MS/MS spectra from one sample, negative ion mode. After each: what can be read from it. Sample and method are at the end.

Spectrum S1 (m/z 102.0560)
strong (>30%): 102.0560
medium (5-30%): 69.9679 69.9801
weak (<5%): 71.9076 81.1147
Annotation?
Best ion formula, uncertain: C4H8NO2-.

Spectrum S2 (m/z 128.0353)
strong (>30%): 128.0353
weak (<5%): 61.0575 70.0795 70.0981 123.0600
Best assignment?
Best ion formula, uncertain: C5H6NO3-.

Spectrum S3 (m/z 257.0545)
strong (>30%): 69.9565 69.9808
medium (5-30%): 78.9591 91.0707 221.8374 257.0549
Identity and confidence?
Likely inorganic or metal-containing ion. Confidence 0.65.

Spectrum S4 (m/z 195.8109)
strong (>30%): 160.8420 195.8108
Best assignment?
Likely inorganic or metal-containing ion. Confidence 0.65.

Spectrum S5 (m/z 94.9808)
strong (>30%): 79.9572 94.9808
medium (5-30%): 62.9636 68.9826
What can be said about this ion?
Likely Methanesulfonic acid, CS(=O)(=O)O (CH4O3S, [M-H]-). Confidence 0.71.
Candidates for CH4O3S [M-H]-, with the chance of each: Methanesulfonic acid, CS(=O)(=O)O (0.71) | other (0.29)

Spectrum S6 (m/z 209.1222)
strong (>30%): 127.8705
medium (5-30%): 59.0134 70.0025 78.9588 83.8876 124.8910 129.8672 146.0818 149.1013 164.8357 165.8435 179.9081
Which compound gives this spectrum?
Neutral losses: C2H4O2 to 149.1013. Formula: undetermined. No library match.

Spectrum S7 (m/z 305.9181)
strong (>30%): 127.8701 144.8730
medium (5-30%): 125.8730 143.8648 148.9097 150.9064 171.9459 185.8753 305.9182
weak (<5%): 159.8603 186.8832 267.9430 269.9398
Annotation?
Likely inorganic or metal-containing ion. Confidence 0.80.

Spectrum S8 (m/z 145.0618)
strong (>30%): 102.0559 [C4H8NO2- (HNCO lost)] 128.0352 [C5H6NO3- (NH3 lost)]
medium (5-30%): 109.0405 [C5H5N2O- (2 H2O lost)] 127.0512 [C5H7N2O2- (H2O lost)] 145.0616 [C5H9N2O3- precursor]
weak (<5%): 74.0244 84.0454 [C4H6NO- (CH3NO2 lost)]
What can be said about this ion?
Likely Glutamine, NC(=O)CCC(N)C(=O)O (C5H10N2O3, [M-H]-). Likely class: Carboxylic acids and derivatives. Confidence 0.83.
Candidates for C5H10N2O3 [M-H]-, with the chance of each: Glutamine, NC(=O)CCC(N)C(=O)O (0.83) | other (0.17)

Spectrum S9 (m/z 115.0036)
strong (>30%): 69.9490 71.0135 [C3H3O2- (CO2 lost)] 74.0243
medium (5-30%): 63.0174 65.9162 97.9312 99.9258 115.0035 [C4H3O4- precursor]
Annotation?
Tentatively Fumaric acid, O=C(O)C=CC(=O)O (C4H4O4, [M-H]-). Confidence 0.61.
Candidates for C4H4O4 [M-H]-, with the chance of each: Fumaric acid, O=C(O)C=CC(=O)O (0.61) | 2-methyl-3-oxooxirane-2-carboxylic acid, CC1(C(=O)O)OC1=O (0.05) | 3-hydroxy-4-oxobut-2-enoic acid, O=CC(O)=CC(=O)O (0.05) | other (0.29)

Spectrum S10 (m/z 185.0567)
strong (>30%): 141.0669 [C6H9N2O2- (CO2 lost)]
medium (5-30%): 82.0295 [C4H4NO-] 83.9138 84.0453 [C4H6NO-] 85.0405 [C3H5N2O-] 113.0359 [C4H5N2O2- (C3H4O2 lost)] 140.8995 156.8945 167.8734 185.0563 [C7H9N2O4- precursor]
Best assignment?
Tentatively Pyroglutamylglycine, O=C(O)CNC(=O)C1CCC(O)=N1 (C7H10N2O4, [M-H]-). Likely class: Carboxylic acids and derivatives. Confidence 0.51.
Candidates for C7H10N2O4 [M-H]-, with the chance of each: Pyroglutamylglycine, O=C(O)CNC(=O)C1CCC(O)=N1 (0.51) | other (0.49)

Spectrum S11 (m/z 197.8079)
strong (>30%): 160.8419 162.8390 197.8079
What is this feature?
Likely inorganic or metal-containing ion. Confidence 0.65.

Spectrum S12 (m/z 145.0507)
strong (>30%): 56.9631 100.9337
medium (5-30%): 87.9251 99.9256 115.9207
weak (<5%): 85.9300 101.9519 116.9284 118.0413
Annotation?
Ion formula C6H9O4-; adduct and structure open. Some main peaks are unassigned, so the spectrum may be mixed.

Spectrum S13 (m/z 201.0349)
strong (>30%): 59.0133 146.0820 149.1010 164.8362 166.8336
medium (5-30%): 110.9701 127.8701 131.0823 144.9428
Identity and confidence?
Formula: undetermined. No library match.

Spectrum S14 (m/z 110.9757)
strong (>30%): 110.9757 [CH3O4S- precursor]
medium (5-30%): 79.9572 95.9523
weak (<5%): 69.9788 80.9651 [HO3S- (CH2O lost)]
Identity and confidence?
Likely Methyl bisulfate, COS(=O)(=O)O (CH4O4S, [M-H]-). Likely class: Organic sulfuric acids and derivatives. Confidence 0.81.
Candidates for CH4O4S [M-H]-, with the chance of each: Methyl bisulfate, COS(=O)(=O)O (0.81) | other (0.19)

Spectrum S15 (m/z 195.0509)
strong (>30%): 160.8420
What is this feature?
Best ion formula, uncertain: C6H11O7-. Some main peaks are unassigned, so the spectrum may be mixed.

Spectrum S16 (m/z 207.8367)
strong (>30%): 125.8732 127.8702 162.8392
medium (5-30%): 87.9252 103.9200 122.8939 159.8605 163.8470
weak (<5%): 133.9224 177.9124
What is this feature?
Likely inorganic or metal-containing ion. Confidence 0.80.

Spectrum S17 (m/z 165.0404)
strong (>30%): 75.0085 [C2H3O3- (C3H6O3 lost)] 165.0404 [C5H9O6- precursor]
medium (5-30%): 59.0133 [C2H3O2- acetate or sugar cross-ring ion] 69.9200 96.9697 99.0086 [C4H3O3- (CH6O3 lost)] 129.0194 [C5H5O4- (2 H2O lost)] 136.9317 147.0299 [C5H7O5- (H2O lost)]
weak (<5%): 85.0296 87.0083
Which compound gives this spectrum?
Likely Xylonic acid, O=C(O)C(O)C(O)C(O)CO (C5H10O6, [M-H]-). Likely class: Organooxygen compounds. Confidence 0.77.
Candidates for C5H10O6 [M-H]-, with the chance of each: Xylonic acid, O=C(O)C(O)C(O)C(O)CO (0.77) | other (0.23)

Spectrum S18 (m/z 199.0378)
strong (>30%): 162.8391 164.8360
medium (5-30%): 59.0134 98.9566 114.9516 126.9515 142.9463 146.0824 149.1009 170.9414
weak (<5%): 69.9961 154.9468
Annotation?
Likely inorganic or metal-containing ion. Confidence 0.80.

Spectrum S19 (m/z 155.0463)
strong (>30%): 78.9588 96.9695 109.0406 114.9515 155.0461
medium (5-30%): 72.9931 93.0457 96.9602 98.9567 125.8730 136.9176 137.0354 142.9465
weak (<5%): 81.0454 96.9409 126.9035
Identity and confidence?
Ion formula C6H7N2O3-; adduct and structure open. Some main peaks are unassigned, so the spectrum may be mixed.

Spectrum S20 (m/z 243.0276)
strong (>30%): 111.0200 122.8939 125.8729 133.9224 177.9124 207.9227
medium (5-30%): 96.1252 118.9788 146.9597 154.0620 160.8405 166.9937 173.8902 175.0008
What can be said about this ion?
Likely inorganic or metal-containing ion. Confidence 0.65.

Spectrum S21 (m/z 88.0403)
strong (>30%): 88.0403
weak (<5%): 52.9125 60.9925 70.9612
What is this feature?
Best ion formula, uncertain: C3H6NO2-.

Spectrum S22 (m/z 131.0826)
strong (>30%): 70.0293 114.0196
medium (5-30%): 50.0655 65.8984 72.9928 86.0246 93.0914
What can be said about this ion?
Ion C5H11N2O2-, likely [M-H]- of C5H12N2O2; structure open. Some main peaks are unassigned, so the spectrum may be mixed.

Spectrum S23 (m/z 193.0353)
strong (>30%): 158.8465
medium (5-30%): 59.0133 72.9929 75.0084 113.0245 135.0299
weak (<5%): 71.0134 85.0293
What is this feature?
Ion C6H9O7-, likely [M-H]- of C6H10O7; structure open. Some main peaks are unassigned, so the spectrum may be mixed.

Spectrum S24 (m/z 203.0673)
strong (>30%): 69.9991 74.0245 [C2H4NO2-] 128.0353 [C5H6NO3- (C2H5NO2 lost)] 141.0667 [C6H9N2O2- (CH2O3 lost)] 185.0566 [C7H9N2O4- (H2O lost)]
medium (5-30%): 73.0401 [C2H5N2O-] 84.0453 [C4H6NO-] 85.0405 [C3H5N2O-] 105.0191 [C3H5O4- (C4H6N2O lost)] 113.0358 [C4H5N2O2- (C3H6O3 lost)] 115.0870 [C5H11N2O- (C2O4 lost)] 166.8331 203.0674 [C7H11N2O5- precursor]
Which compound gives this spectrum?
Best ion formula, uncertain: C7H11N2O5-. This spectrum alone may not be enough to confirm it. Confidence 0.77.

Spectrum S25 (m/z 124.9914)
strong (>30%): 79.9571 94.9808 [CH3O3S- (CH2O lost)] 124.9913 [C2H5O4S- precursor]
medium (5-30%): 106.9808 [C2H3O3S- (H2O lost)]
What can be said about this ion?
Likely Isethionic acid, O=S(=O)(O)CCO (C2H6O4S, [M-H]-). Likely class: Organic sulfonic acids and derivatives. Confidence 0.88.
Candidates for C2H6O4S [M-H]-, with the chance of each: Isethionic acid, O=S(=O)(O)CCO (0.88) | other (0.12)
